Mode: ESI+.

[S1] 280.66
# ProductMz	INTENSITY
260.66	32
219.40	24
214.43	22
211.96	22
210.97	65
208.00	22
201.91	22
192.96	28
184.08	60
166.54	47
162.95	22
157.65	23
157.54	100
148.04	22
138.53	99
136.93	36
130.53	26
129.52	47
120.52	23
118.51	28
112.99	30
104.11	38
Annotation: Likely inorganic or metal-containing ion. A better scan would help confirm this. Confidence 0.65. Retention 385 s.

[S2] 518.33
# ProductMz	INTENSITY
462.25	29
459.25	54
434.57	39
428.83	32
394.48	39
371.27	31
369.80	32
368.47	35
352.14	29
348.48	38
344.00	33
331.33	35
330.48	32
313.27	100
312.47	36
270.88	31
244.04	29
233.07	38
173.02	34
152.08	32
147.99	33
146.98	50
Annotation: Composition C24H50NNaO7P+; not identified further. A better scan would help confirm this. Retention 374 s.

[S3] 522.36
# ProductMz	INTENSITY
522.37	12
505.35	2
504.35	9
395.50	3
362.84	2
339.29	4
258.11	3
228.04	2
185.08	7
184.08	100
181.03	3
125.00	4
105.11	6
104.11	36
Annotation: Best ion formula, uncertain: C26H53NO7P+. A better scan would help confirm this. Retention 386 s.

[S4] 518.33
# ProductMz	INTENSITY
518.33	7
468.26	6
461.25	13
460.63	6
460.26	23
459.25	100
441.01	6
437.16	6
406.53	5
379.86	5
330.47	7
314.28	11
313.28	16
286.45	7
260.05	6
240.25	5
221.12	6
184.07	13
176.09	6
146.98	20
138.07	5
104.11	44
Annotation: Tentatively the lipid LPC 16:0 (C24H50NO7P, [M+Na]+). A better scan would help confirm this. Confidence 0.66. Retention 379 s.

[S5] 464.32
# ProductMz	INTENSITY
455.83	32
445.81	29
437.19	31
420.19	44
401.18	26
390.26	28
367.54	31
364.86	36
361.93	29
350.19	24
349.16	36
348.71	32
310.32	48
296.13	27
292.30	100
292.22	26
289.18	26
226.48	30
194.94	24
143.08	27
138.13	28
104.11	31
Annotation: Best ion formula, uncertain: C23H47NO6P+. A better scan would help confirm this. Retention 390 s.

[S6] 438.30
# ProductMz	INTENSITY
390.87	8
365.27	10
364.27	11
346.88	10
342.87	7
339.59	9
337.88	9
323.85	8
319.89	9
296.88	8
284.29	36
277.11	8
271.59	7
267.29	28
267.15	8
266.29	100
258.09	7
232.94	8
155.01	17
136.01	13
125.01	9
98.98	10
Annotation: Composition C21H45NO6P+; not identified further. A better scan would help confirm this. Retention 382 s.

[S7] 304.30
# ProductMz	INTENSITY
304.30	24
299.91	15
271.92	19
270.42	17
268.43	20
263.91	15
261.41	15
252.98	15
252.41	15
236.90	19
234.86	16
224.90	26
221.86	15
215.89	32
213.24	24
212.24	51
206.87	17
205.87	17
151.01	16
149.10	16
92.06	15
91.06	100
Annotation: Best ion formula, uncertain: C21H38N+. A better scan would help confirm this. Retention 359 s.

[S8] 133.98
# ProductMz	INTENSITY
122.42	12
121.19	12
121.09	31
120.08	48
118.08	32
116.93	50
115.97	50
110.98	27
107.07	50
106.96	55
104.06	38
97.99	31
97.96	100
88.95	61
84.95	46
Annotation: Likely inorganic or metal-containing ion. A better scan would help confirm this. Confidence 0.72. Retention 380 s.

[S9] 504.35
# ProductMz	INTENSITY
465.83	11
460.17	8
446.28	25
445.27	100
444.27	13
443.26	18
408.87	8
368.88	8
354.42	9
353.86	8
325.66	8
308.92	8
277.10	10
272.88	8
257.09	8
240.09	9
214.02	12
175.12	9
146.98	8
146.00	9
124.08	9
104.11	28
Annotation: Best ion formula, uncertain: C24H52NNaO6P+. A better scan would help confirm this. Confidence 0.65. Retention 388 s.

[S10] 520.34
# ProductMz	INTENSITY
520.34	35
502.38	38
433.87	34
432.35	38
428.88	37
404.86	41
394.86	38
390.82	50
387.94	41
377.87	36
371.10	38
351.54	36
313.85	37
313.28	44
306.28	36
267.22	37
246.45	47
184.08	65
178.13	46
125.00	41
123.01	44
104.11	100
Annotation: Composition C26H51NO7P+; not identified further. A better scan would help confirm this. Retention 369 s.

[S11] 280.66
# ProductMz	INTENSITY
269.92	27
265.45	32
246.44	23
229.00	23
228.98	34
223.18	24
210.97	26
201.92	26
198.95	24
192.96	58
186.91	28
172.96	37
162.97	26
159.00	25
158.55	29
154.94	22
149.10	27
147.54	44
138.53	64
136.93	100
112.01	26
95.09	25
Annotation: Likely inorganic or metal-containing ion. A better scan would help confirm this. Confidence 0.75. Retention 381 s.

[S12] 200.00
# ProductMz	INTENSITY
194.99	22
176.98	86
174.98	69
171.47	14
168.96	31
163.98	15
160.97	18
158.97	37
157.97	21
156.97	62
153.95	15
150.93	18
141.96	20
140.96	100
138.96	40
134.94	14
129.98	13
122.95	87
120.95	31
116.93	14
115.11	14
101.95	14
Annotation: Likely inorganic or metal-containing ion. A better scan would help confirm this. Confidence 0.69. Retention 361 s.

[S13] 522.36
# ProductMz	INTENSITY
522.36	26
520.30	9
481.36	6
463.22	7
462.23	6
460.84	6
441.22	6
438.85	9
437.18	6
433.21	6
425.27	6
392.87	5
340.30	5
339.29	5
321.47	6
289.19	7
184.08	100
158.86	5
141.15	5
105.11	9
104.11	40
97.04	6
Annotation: Composition C26H53NO7P+; not identified further. A better scan would help confirm this. Retention 385 s.

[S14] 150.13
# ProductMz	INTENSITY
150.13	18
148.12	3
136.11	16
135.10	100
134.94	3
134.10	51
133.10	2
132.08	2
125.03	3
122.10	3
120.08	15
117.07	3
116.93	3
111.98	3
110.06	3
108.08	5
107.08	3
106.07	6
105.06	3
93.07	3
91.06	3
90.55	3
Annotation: Best ion formula, uncertain: C10H16N+. A better scan would help confirm this. Confidence 0.70. Retention 373 s.

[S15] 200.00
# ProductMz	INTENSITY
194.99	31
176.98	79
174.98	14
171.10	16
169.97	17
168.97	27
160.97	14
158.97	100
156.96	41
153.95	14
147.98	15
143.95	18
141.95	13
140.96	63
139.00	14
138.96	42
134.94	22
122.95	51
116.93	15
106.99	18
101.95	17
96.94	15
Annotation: Likely inorganic or metal-containing ion. A better scan would help confirm this. Confidence 0.76. Retention 364 s.

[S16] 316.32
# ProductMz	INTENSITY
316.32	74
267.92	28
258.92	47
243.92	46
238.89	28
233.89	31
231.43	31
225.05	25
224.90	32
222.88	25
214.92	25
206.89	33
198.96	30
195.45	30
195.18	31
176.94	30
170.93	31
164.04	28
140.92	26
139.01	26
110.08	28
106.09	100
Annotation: Best ion formula, uncertain: C19H42NO2+. A better scan would help confirm this. Retention 353 s.

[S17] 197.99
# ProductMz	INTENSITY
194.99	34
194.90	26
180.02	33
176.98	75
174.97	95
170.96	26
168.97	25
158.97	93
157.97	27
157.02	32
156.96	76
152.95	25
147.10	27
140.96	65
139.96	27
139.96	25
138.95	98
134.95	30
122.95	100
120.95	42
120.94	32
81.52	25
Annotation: Likely inorganic or metal-containing ion. A better scan would help confirm this. Confidence 0.68. Retention 352 s.

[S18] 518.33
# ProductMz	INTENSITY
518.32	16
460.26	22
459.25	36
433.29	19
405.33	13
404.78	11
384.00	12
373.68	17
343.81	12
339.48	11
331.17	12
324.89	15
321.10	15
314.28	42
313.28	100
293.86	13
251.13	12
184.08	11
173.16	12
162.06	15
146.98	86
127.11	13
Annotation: Tentatively the lipid LPC 16:0 (C24H50NO7P, [M+Na]+). A better scan would help confirm this. Confidence 0.53. Retention 371 s.

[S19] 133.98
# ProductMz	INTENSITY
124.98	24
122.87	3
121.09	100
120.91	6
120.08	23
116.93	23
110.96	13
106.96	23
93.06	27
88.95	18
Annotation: Likely inorganic or metal-containing ion. A better scan would help confirm this. Confidence 0.72. Retention 385 s.

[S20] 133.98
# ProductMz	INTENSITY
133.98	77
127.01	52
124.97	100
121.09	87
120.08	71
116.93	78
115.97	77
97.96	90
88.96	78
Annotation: Likely inorganic or metal-containing ion. A better scan would help confirm this. Confidence 0.56. Retention 374 s.

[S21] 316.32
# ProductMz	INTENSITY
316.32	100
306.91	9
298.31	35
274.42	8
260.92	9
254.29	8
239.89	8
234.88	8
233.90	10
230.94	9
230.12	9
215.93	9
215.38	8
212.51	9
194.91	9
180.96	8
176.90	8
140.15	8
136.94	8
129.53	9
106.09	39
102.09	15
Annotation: Best ion formula, uncertain: C19H42NO2+. A better scan would help confirm this. Retention 357 s.

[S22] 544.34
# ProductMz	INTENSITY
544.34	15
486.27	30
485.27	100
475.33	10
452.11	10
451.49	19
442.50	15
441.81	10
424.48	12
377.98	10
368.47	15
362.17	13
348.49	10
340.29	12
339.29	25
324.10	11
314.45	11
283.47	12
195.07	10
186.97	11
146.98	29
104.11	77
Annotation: Tentatively the lipid LPC 18:1 (C26H52NO7P, [M+Na]+). A better scan would help confirm this. Confidence 0.60. Retention 386 s.

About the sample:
Sample origin: Homo sapiens
Mass spectrometer: maXis
Preparation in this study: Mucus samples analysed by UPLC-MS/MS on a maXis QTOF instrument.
Material: sinus mucus
Title: CF sinusitis samples
Keywords: cystic fibrosis, sinusitis, sputum
